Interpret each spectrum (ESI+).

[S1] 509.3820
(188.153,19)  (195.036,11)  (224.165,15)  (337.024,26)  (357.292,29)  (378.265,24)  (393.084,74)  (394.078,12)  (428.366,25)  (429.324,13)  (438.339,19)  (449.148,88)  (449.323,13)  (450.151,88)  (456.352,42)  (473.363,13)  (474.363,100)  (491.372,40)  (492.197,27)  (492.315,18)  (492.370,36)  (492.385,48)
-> Ion formula C30H53O6+; adduct and structure open. Some main peaks are unassigned, so the spectrum may be mixed. Observed at 54 s.

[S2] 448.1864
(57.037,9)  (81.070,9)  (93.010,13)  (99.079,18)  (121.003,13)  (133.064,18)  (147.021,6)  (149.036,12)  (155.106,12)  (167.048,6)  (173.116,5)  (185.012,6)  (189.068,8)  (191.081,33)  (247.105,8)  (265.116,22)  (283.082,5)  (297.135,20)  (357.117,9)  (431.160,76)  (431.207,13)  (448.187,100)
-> Losses from the precursor: NH3 to 431.160. Low-mass fragments fit 81.070 C6H9+. Observed at 32 s.

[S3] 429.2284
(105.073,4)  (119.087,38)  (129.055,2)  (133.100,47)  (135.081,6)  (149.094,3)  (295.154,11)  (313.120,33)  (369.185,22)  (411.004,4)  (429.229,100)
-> C25H33O6+; most likely C25H32O6 as [M+H]+. No structure assigned. Observed at 51 s.
Fragment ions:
429.229: C25H33O6+ (precursor)
313.120: C22H17O2+
295.154: C16H23O5+
135.081: C9H11O+
133.100: C10H13+
129.055: C6H9O3+
Structure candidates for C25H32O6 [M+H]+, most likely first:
0.12 Cc1ccc(C2OC3COC(c4ccc(C(C)C)cc4)OC3C(C(O)CO)O2)cc1C
0.06 Cc1ccc(C2OCC3OC(c4ccc(C(C)C)cc4)OC(C(O)CO)C3O2)cc1C
0.82 something else

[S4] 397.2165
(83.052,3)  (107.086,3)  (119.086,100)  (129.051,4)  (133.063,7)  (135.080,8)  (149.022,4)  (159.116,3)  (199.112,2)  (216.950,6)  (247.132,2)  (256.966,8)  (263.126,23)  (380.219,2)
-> Low-mass fragments fit 119.086 C9H11+. Tentative formulas, best first: C19H34NaO7+, score 0.10. Observed at 58 s.

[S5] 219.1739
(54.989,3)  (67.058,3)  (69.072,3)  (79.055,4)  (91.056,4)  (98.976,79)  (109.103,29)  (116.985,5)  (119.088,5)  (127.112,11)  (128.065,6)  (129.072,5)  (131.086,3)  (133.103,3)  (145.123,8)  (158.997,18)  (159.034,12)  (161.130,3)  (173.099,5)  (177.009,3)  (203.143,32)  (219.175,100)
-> Low-mass fragments fit 127.112 C8H15O+. Observed at 32 s.

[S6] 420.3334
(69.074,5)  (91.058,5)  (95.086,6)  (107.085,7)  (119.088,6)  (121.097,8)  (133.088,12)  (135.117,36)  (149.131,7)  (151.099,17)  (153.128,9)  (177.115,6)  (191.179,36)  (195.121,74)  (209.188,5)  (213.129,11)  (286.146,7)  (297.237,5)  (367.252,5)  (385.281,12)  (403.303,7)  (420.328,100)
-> Ion formula probably C22H46NO6+. Observed at 51 s.
Fragment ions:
420.328: C22H46NO6+ (precursor)
403.303: C22H43O6+
195.121: C8H19O5+
191.179: C14H23+
153.128: C10H17O+
151.099: C9H13NO+•
135.117: C10H15+
107.085: C8H11+
95.086: C7H11+

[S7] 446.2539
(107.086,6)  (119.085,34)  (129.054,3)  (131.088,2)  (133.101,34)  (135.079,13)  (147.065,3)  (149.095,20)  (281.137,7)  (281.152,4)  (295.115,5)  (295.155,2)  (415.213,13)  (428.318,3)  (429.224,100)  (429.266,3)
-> Ion formula probably C25H36NO6+. This scan alone may not settle the call. Observed at 51 s.
Fragment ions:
429.224: C25H33O6+
415.213: C24H31O6+
295.115: C15H19O6+
281.152: C19H21O2+
281.137: C15H21O5+
149.095: C10H13O+
135.079: C9H11O+
133.101: C10H13+
119.085: C9H11+
107.086: C8H11+
Structure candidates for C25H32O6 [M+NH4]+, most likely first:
0.07 Cc1ccc(C2OC(C(O)CO)C3OC(c4ccc(C)c(C)c4)OC(C)C3O2)cc1C
0.05 Cc1ccc(C2OC3COC(c4ccc(C(C)C)cc4)OC3C(C(O)CO)O2)cc1C
0.03 Cc1ccc(C2OCC3OC(c4ccc(C(C)C)cc4)OC(C(O)CO)C3O2)cc1C
0.85 something else

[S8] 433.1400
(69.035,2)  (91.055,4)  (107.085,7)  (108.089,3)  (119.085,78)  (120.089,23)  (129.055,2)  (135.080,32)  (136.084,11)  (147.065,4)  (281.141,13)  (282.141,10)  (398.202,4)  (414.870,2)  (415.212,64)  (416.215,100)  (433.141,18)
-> Low-mass fragments fit 119.085 C9H11+, 107.085 C8H11+. Observed at 33 s.

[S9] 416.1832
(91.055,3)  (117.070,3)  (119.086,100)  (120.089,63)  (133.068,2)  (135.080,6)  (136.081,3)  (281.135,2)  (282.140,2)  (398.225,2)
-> Low-mass fragments fit 119.086 C9H11+. Tentative formulas, best first: C18H30N3O6S+, score 0.10. Observed at 36 s.

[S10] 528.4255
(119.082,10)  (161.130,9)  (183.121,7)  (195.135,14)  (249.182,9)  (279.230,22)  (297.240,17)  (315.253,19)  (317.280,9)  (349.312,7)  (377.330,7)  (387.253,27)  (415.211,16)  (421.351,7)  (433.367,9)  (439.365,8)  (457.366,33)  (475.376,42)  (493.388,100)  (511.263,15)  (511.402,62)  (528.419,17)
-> Losses from the precursor: NH3 to 511.402, H2O + NH3 to 493.388. Observed at 62 s.

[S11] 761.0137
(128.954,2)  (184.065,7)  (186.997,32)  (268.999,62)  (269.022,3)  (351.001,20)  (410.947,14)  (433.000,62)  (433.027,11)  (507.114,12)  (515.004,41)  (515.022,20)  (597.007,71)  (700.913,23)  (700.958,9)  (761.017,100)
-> Likely salt cluster ion: C18H27O18Na10+. Observed at 24 s.

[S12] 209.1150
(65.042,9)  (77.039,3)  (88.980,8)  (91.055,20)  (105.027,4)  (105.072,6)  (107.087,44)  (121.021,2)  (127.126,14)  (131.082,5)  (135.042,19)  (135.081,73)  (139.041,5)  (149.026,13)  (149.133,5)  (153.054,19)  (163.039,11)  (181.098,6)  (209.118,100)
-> Ion formula C12H17O3+; adduct and structure open. This scan alone may not settle the call. Observed at 27 s.

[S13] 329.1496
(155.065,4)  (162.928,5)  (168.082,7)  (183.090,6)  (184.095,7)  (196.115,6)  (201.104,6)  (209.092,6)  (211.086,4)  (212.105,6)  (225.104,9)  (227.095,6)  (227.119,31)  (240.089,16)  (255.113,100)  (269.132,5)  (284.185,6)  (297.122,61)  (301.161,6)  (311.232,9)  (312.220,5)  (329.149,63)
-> C18H21N2O4+; most likely C18H20N2O4 as [M+H]+. No structure assigned. Observed at 30 s.
Fragment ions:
329.149: C18H21N2O4+ (precursor)
297.122: C17H17N2O3+
255.113: C15H15N2O2+
240.089: C14H12N2O2+•
227.119: C14H15N2O+
211.086: C13H11N2O+
209.092: C10H13N2O3+

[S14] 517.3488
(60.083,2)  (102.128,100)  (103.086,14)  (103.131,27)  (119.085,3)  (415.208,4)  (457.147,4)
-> Low-mass fragments fit 103.086 C4H11N2O+, 102.128 C6H16N+. Observed at 42 s.

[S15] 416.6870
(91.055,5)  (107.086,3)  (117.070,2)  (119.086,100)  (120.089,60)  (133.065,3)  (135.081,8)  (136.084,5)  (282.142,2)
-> Low-mass fragments fit 135.081 C9H11O+, 119.086 C9H11+. Observed at 43 s.

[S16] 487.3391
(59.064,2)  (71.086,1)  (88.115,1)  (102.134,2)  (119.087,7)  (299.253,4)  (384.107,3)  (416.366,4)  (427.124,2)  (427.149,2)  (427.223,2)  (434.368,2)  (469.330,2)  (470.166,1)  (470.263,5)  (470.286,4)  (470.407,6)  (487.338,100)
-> Ion formula probably C30H47O5+. Observed at 59 s.

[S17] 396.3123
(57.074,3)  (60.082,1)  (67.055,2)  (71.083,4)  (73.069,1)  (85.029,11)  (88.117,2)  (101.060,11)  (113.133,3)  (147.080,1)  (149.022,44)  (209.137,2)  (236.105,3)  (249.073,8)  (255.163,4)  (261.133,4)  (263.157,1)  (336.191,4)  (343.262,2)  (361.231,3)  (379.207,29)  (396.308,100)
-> Low-mass fragments fit 113.133 C8H17+, 85.029 C4H5O2+. Observed at 51 s.

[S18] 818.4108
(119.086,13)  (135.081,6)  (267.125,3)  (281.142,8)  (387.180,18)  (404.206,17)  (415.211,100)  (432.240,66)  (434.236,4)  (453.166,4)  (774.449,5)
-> Low-mass fragments fit 135.081 C9H11O+, 119.086 C9H11+. Observed at 37 s.

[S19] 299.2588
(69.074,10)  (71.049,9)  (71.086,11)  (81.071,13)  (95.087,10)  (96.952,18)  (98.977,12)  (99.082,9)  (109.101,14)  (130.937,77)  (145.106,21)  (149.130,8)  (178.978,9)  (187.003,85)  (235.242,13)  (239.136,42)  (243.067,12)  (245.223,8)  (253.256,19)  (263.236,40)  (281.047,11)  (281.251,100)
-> Ion formula C18H35O3+; adduct and structure open. This scan alone may not settle the call. Observed at 58 s.

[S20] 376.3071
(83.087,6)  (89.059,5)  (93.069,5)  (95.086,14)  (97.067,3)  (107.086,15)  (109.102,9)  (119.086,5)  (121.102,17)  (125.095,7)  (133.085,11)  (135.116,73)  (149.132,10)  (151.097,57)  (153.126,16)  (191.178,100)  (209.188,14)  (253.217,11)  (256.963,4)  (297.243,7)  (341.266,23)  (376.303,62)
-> Ion formula probably C20H42NO5+. Observed at 51 s.
Fragment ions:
376.303: C20H42NO5+ (precursor)
341.266: C20H37O4+
297.243: C18H33O3+
191.178: C14H23+
153.126: C10H17O+
151.097: C6H15O4+
149.132: C11H17+
135.116: C10H15+
125.095: C8H13O+
119.086: C9H11+
109.102: C8H13+
107.086: C8H11+
95.086: C7H11+
93.069: C7H9+

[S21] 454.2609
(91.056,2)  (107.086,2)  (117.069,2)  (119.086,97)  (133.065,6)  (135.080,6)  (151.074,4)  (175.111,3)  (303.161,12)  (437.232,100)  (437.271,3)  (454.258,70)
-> Low-mass fragments fit 119.086 C9H11+. Tentative formulas, best first: C24H40NO5S+, score 0.43. Observed at 57 s.

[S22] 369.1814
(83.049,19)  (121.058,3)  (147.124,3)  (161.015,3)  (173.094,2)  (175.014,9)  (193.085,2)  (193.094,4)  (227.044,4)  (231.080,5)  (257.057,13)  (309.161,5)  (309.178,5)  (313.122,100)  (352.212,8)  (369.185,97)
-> Losses from the precursor: C4H8 to 313.122. Low-mass fragments fit 83.049 C5H7O+. Observed at 51 s.

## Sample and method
Sample origin: Homo sapiens
Study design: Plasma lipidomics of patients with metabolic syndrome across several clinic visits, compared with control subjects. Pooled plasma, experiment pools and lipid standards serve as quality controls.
Material: plasma
Clinical group: metabolic syndrome
Time: visit 3
Title: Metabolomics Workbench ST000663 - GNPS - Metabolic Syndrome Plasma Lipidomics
